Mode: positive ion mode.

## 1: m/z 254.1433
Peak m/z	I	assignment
91.033	0.03
107.086	0.02
185.778	0.02
195.802	0.02
198.081	1.00	C7H12N5S+ (C4H8 lost)
216.940	0.38
222.076	0.04
236.128	0.04
254.143	0.99	C11H20N5S+ (precursor)
[M+H]+ of C11H19N5S; best candidate, uncertain: Irgarol, CSc1nc(NC2CC2)nc(NC(C)(C)C)n1. Class: Triazines. Estimated probability 0.64. RT 14.7 min.
Ranked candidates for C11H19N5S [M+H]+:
  Irgarol, CSc1nc(NC2CC2)nc(NC(C)(C)C)n1, p=64%
  other, p=36%

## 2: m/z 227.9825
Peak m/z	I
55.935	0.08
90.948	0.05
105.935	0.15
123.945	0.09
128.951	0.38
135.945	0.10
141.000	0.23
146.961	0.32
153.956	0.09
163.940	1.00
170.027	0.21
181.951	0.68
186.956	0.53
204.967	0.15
Reads as inorganic or metal-containing ion. Estimated probability 0.80. RT 14.8 min.

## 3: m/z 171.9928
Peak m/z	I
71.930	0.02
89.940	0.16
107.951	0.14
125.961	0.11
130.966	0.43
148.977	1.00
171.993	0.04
Reads as inorganic or metal-containing ion. Estimated probability 0.80. RT 14.7 min.

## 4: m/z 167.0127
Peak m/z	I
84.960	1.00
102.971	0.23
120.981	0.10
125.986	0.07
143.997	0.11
Reads as inorganic or metal-containing ion. Estimated probability 0.80. RT 14.6 min.

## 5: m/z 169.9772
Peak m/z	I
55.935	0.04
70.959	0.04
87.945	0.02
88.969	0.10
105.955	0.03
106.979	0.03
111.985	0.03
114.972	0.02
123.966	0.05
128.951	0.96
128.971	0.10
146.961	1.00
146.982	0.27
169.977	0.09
Reads as inorganic or metal-containing ion. Estimated probability 0.80. RT 14.7 min.

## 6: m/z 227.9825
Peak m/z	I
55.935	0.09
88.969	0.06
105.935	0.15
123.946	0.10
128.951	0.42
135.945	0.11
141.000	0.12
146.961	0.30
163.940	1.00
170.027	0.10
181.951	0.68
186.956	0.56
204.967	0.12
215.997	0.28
Reads as inorganic or metal-containing ion. Estimated probability 0.80. RT 14.7 min.

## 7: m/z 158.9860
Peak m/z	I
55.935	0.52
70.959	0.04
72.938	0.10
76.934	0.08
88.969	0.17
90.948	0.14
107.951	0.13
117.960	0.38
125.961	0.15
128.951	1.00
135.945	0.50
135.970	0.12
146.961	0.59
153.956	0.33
Reads as inorganic or metal-containing ion. Estimated probability 0.80. RT 14.6 min.

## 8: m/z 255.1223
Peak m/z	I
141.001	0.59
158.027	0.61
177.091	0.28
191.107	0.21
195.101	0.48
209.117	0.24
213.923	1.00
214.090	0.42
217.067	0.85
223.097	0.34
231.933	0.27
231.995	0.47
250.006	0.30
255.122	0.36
Composition C13H19O5+; not identified further. This ion alone may not settle the call. RT 14.7 min.

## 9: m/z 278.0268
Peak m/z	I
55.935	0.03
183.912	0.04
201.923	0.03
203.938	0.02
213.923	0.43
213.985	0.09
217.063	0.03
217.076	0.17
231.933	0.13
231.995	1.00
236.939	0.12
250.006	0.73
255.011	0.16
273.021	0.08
Reads as metal adduct ion. Estimated probability 0.59. RT 14.8 min.

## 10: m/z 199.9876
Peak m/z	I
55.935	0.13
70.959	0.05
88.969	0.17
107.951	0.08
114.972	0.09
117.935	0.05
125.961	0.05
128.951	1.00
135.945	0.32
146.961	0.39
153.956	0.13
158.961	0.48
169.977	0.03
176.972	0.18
Reads as inorganic or metal-containing ion. Estimated probability 0.80. RT 14.7 min.

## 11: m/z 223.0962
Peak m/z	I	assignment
135.080	0.24	C9H11O+ (C3H4O3 lost)
149.023	1.00	C8H5O3+ (C4H10O lost)
149.060	0.27	C9H9O2+ (C3H6O2 lost)
149.096	0.19	C10H13O+ (C2H2O3 lost)
163.075	0.45	C10H11O2+ (C2H4O2 lost)
163.112	0.28
177.054	0.31	C10H9O3+ (C2H6O lost)
177.091	0.24	C11H13O2+ (CH2O2 lost)
177.127	0.22
205.086	0.20	C12H13O3+ (H2O lost)
205.122	0.39
215.995	0.40
216.009	0.30
223.096	0.66	C12H15O4+ (precursor)
C12H15O4+; most likely C12H14O4 as [M+H]+. No structure assigned. Estimated probability 0.85. RT 14.8 min.
Ranked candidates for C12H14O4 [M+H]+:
  Diethyl phthalate, CCOC(=O)c1ccccc1C(=O)OCC, p=12%
  other, p=88%

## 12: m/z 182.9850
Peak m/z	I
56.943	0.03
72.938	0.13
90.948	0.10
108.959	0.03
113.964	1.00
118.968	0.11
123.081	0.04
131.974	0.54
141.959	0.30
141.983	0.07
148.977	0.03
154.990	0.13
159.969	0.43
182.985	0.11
Reads as inorganic or metal-containing ion. Estimated probability 0.80. RT 14.6 min.

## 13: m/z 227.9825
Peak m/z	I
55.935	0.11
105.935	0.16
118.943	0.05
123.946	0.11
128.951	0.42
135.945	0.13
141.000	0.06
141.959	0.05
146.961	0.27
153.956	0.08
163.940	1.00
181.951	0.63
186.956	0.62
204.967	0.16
Reads as inorganic or metal-containing ion. Estimated probability 0.80. RT 14.6 min.

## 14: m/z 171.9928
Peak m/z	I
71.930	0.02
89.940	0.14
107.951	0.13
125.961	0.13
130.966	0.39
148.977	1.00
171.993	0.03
Reads as inorganic or metal-containing ion. Estimated probability 0.80. RT 14.8 min.

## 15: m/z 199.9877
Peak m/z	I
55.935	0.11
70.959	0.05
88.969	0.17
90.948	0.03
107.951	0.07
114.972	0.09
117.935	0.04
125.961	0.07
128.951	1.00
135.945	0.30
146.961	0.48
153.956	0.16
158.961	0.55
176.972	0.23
Reads as inorganic or metal-containing ion. Estimated probability 0.80. RT 14.8 min.

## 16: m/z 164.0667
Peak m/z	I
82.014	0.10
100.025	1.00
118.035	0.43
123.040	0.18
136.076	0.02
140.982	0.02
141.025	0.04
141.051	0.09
Probably not a sample metabolite as such: magnesium adduct ion, MgC6H10N3O+. Estimated probability 0.56. RT 14.6 min.

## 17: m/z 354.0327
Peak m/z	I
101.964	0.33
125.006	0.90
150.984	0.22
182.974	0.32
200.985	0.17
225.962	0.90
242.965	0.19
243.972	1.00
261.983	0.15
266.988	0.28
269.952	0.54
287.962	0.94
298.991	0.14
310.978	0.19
Reads as inorganic or metal-containing ion. Estimated probability 0.80. RT 14.6 min.

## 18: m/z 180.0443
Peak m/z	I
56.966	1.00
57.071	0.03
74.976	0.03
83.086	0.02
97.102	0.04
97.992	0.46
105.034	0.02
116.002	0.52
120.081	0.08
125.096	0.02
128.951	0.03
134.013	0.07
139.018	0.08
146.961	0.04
Probably not a sample metabolite as such: calcium adduct ion, CaC6H10N3O+. Estimated probability 0.94. RT 14.6 min.

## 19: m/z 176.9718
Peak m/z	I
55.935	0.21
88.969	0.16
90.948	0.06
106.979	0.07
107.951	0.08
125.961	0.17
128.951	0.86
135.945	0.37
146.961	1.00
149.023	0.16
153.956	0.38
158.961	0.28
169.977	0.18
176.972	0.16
Reads as inorganic or metal-containing ion. Estimated probability 0.80. RT 14.6 min.

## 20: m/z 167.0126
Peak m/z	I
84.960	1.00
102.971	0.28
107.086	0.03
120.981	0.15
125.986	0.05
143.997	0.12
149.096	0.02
Reads as inorganic or metal-containing ion. Estimated probability 0.80. RT 14.8 min.

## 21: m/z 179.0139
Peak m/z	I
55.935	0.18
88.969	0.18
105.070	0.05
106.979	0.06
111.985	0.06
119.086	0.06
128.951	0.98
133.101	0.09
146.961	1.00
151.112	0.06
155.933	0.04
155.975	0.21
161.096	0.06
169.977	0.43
Reads as inorganic or metal-containing ion. Estimated probability 0.80. RT 14.6 min.

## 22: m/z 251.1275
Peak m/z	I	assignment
59.050	0.19	C3H7O+
107.086	0.17	C8H11+
135.117	0.16	C10H15+
145.101	0.23	C11H13+
173.096	0.21	C12H13O+ (C2H6O3 lost)
177.091	0.16	C11H13O2+ (C3H6O2 lost)
191.070	0.21	C11H11O3+ (C3H8O lost)
191.107	0.43	C12H15O2+ (C2H4O2 lost)
205.123	0.35	C13H17O2+ (CH2O2 lost)
219.102	0.21	C13H15O3+ (CH4O lost)
220.867	0.47
233.117	0.36	C14H17O3+ (H2O lost)
233.154	0.17
251.127	1.00	C14H19O4+ (precursor)
C14H19O4+; most likely C14H18O4 as [M+H]+. No structure assigned. Estimated probability 1.00. RT 14.7 min.
Ranked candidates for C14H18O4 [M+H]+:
  Trolox, Cc1c(C)c2c(c(C)c1O)CCC(C)(C(=O)O)O2, p=45%
  CC1=C(C)C2(C)OC1(C)C1(C)C(=O)OC(=O)C21C, p=4%
  COC(=O)C1=CC2CC(C)(C)CC23C(=O)OCC13, p=3%
  COC(=O)C1=C(C)C2(C)C(C)=C(C)C12C(=O)OC, p=3%
  other, p=45%

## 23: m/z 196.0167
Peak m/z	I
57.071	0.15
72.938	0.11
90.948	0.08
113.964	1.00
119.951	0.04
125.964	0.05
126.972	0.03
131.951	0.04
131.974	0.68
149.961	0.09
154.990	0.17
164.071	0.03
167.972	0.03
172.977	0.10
Reads as inorganic or metal-containing ion. Estimated probability 0.80. RT 14.6 min.

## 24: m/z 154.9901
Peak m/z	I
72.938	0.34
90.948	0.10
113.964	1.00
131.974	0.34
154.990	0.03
Reads as inorganic or metal-containing ion. Estimated probability 0.80. RT 14.6 min.

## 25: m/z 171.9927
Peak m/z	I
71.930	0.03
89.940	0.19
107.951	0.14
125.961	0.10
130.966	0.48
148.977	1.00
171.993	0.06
Reads as inorganic or metal-containing ion. Estimated probability 0.80. RT 14.6 min.

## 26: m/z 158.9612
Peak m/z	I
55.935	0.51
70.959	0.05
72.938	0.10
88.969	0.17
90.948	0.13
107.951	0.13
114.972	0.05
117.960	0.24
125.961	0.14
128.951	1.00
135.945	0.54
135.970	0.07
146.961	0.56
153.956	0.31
Reads as inorganic or metal-containing ion. Estimated probability 0.80. RT 14.7 min.

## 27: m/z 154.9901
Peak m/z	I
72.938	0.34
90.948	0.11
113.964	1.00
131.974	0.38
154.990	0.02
Reads as inorganic or metal-containing ion. Estimated probability 0.80. RT 14.7 min.

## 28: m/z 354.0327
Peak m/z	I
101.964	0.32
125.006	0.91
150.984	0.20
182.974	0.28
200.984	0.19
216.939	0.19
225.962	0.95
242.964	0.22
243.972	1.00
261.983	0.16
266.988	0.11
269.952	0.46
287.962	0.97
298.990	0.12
Reads as inorganic or metal-containing ion. Estimated probability 0.80. RT 14.8 min.

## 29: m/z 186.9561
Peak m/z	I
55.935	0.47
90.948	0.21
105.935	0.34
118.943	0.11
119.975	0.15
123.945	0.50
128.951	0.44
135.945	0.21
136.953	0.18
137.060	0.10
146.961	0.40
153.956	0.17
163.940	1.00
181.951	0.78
Reads as inorganic or metal-containing ion. Estimated probability 0.80. RT 14.7 min.

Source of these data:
Source given for the study: environmental samples
Preparation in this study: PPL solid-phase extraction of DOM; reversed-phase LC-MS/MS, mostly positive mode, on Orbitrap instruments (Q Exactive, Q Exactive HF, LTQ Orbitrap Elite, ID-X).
Material: algae extract 5% in marine DOM
Extract: PPL solid-phase extraction
Method: laboratory 8
Study: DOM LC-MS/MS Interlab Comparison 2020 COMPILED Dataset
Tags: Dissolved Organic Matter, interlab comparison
